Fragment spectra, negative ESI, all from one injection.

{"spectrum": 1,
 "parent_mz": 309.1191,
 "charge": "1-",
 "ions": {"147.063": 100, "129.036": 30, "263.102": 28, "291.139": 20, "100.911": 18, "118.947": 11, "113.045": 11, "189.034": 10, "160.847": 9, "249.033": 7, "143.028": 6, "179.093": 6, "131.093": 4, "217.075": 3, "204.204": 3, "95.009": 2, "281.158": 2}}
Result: Tentative composition C12H21O9-. This scan alone may not settle the call. Much of the strong signal is not assigned to this ion. It comes off at 1584 s. CE 35.

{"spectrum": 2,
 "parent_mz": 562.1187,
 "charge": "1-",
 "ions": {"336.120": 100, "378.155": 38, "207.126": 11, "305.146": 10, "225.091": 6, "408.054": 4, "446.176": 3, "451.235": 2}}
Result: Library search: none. Tentative formulas, best first: C17H30N3O14P2- 0.39. It comes off at 1613 s. CE 35.

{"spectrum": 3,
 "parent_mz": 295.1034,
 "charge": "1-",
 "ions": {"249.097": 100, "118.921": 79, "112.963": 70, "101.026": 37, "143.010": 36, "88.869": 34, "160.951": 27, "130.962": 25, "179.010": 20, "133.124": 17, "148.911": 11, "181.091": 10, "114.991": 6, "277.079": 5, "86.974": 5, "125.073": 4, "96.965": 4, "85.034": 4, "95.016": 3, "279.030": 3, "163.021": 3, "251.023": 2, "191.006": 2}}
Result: Tentative composition C11H19O9-. Much of the strong signal is not assigned to this ion. It comes off at 1604 s. CE 35.

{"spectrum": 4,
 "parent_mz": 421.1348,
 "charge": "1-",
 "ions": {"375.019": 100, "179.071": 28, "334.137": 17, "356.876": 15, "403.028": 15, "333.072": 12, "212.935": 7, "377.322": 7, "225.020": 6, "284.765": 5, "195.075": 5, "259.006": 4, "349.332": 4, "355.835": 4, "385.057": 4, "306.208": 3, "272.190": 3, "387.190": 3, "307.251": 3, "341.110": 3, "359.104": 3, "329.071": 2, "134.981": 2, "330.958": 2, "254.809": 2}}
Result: Tentative composition C17H25O12-. Much of the strong signal is not assigned to this ion. It comes off at 1616 s. CE 35.

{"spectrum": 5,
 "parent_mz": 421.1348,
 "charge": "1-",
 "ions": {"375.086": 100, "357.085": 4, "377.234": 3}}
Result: Ion formula C17H25O12-; adduct and structure open. This scan alone may not settle the call. Much of the strong signal is not assigned to this ion. It comes off at 1584 s. CE 35.

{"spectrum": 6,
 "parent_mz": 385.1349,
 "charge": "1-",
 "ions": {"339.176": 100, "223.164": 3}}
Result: Tentative composition C14H25O12-. This scan alone may not settle the call. Much of the strong signal is not assigned to this ion. It comes off at 1572 s. CE 35.

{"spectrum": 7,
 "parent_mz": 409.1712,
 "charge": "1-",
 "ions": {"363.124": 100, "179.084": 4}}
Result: Tentative composition C17H29O11-. This scan alone may not settle the call. Much of the strong signal is not assigned to this ion. It comes off at 1595 s. CE 35.

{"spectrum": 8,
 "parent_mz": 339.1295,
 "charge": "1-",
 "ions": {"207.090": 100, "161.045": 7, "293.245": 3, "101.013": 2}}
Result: Tentative composition C13H23O10-. This ion alone may not settle the call. Much of the strong signal is not assigned to this ion. It comes off at 1572 s. CE 35.

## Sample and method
Listed for the study as a whole: Petroselinum crispum, blank sample
Acquired on: LTQ-FT (Thermo Fisher Scientific)
Run details: treatment: greenhouse grown; organism: Petroselinum crispum; cultivar: Paramount
Project: LC-MS analysis of parsley
Repository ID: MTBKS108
